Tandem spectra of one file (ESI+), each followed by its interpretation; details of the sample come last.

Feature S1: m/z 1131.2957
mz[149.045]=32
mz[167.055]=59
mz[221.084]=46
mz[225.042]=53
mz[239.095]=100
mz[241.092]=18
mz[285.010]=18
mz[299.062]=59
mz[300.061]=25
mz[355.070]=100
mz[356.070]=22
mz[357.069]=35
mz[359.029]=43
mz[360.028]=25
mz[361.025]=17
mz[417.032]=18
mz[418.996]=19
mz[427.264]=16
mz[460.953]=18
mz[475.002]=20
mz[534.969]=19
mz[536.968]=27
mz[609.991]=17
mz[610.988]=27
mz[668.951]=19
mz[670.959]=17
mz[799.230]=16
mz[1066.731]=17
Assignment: Reads as siloxane background ion. This scan alone may not settle the call. Retention time: 15.5 min.

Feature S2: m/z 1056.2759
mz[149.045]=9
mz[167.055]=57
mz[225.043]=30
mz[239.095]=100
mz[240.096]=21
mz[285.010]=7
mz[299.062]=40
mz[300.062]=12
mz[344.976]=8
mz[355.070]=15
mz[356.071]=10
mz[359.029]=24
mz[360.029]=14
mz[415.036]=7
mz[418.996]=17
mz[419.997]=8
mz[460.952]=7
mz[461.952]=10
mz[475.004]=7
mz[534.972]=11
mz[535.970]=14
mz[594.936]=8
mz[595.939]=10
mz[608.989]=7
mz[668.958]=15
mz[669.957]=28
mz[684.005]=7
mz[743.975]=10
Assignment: Reads as siloxane background ion. Retention time: 15.6 min.

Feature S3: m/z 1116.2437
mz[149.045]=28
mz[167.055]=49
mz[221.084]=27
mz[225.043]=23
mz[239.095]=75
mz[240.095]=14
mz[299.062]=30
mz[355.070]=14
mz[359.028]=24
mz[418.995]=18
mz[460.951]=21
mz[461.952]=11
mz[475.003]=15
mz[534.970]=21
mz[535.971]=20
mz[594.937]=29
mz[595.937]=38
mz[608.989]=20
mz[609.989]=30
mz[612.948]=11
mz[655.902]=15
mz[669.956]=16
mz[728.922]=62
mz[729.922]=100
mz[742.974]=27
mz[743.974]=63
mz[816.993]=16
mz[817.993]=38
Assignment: Small ions: 149.045 C5H9O5+. Formula: undetermined. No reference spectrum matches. Retention time: 15.6 min.

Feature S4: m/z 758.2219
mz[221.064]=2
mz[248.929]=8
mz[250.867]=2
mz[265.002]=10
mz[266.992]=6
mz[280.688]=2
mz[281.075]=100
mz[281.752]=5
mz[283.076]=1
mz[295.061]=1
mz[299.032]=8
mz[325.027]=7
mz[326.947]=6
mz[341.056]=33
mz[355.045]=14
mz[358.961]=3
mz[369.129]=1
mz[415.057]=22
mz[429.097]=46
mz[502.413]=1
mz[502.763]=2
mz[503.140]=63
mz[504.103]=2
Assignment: Reads as siloxane background ion. This scan alone may not settle the call. Retention time: 15.6 min.

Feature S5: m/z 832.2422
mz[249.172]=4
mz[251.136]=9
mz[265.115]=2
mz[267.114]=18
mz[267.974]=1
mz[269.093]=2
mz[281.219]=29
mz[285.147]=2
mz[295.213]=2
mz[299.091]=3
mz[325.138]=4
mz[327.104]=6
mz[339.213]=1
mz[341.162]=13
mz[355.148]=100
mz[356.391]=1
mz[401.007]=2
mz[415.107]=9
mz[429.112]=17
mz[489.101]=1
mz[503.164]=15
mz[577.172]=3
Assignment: Reads as siloxane background ion. This scan alone may not settle the call. Retention time: 15.7 min.

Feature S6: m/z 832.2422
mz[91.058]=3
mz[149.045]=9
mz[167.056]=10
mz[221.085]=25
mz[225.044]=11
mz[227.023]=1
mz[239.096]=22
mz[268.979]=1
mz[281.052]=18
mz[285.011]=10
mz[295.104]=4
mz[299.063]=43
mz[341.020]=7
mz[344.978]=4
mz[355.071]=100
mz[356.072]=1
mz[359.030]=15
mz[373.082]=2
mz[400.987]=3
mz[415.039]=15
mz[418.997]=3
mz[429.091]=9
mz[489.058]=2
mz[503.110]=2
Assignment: Small ions: 167.056 C6H7N4O2+, 149.045 C6H5N4O+. Formula: undetermined. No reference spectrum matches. Retention time: 15.7 min.

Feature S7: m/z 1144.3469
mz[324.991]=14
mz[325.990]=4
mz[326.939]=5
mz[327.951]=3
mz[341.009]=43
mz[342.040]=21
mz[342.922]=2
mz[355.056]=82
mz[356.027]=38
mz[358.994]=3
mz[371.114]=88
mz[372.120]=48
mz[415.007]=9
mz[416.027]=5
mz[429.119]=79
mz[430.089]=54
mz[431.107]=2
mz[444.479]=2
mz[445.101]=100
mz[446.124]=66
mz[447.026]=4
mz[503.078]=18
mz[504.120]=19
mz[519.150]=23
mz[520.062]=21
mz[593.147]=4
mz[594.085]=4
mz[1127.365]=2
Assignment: Reads as siloxane background ion. This scan alone may not settle the call. Retention time: 15.7 min.

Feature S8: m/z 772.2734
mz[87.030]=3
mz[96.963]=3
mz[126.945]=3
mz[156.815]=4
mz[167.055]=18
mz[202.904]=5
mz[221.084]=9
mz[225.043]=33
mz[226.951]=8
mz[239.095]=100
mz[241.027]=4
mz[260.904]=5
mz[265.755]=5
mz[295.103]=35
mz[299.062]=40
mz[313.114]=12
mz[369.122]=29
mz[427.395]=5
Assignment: Reads as siloxane background ion. Retention time: 15.7 min.

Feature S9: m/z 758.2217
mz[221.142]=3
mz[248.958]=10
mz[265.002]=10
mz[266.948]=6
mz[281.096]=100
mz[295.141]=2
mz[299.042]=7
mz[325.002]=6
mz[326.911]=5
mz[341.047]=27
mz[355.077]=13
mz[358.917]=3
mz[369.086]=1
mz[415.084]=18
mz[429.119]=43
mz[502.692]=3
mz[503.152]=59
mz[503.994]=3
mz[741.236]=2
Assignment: Reads as siloxane background ion. This scan alone may not settle the call. Retention time: 15.7 min.

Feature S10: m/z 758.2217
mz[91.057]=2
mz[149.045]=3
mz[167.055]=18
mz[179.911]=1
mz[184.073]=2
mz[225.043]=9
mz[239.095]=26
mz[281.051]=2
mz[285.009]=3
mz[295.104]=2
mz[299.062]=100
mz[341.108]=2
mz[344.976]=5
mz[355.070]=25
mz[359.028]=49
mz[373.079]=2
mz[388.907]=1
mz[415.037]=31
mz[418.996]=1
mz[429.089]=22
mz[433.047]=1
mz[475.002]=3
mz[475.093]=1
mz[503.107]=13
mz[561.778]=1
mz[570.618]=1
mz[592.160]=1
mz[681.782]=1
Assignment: Reads as siloxane background ion. Retention time: 15.7 min.

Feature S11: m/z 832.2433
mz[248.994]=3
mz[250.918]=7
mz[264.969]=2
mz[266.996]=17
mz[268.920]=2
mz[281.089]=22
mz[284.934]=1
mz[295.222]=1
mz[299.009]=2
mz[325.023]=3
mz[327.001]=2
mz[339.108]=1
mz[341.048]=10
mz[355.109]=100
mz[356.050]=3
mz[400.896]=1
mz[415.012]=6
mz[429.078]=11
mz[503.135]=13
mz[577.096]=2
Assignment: Reads as siloxane background ion. This scan alone may not settle the call. Retention time: 15.7 min.

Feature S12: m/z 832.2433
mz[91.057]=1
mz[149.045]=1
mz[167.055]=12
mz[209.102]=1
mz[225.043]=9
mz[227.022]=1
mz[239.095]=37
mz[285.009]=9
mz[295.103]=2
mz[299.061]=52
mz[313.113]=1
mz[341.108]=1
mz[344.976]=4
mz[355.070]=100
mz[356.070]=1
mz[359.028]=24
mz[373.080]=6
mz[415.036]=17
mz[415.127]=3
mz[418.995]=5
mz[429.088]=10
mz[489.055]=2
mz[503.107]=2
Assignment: Reads as siloxane background ion. Retention time: 15.8 min.

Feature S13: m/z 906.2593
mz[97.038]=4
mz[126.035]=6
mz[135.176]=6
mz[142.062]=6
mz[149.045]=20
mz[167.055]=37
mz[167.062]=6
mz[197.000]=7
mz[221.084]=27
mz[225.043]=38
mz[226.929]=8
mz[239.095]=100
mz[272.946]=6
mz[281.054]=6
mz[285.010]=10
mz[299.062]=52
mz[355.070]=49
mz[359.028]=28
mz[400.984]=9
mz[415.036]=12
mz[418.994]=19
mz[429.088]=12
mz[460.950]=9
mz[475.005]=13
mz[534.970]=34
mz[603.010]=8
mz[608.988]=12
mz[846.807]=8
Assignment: Reads as siloxane background ion. Retention time: 15.8 min.

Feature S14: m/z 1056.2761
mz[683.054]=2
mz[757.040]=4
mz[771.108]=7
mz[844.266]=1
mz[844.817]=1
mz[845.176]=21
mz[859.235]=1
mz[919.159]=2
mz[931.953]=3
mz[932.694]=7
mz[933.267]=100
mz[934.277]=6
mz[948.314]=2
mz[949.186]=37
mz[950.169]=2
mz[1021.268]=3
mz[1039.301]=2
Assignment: Reads as siloxane background ion. This scan alone may not settle the call. Retention time: 15.8 min.

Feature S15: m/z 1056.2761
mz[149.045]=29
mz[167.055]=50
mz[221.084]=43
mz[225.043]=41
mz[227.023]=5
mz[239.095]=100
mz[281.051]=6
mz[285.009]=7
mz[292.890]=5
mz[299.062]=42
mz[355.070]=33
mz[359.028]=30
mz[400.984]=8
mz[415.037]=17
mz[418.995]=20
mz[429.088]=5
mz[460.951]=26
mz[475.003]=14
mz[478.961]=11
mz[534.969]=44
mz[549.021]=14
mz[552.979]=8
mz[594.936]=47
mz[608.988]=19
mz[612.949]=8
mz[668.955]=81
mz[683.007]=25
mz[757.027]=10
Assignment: Reads as siloxane background ion. Retention time: 15.8 min.

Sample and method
Organism: Komagataella phaffii
MS platform: Orbitrap ID-X
Study design: Lipidomics of the yeast Komagataella phaffii by reverse-phase LC-MS/MS and MSn on an Orbitrap ID-X. The data set serves lipid annotation using MS3 fragmentation; no experimental groups are compared.
Preparation in this study: Reverse phase Acquity HSS T3 column (2.1x150 mm, 1.8 um), ACN/water and IPA/ACN with ammonium formate and formic acid, 23 min gradient; Orbitrap ID-X, positive mode, MSn with ion trap MS3.
Sample metadata: method: reverse phase, positive mode, MSn (MS3) on Orbitrap ID-X; material: yeast cells
Study: Komagataella phaffii lipids RP IDX
Keywords: yeast, RP, lipids
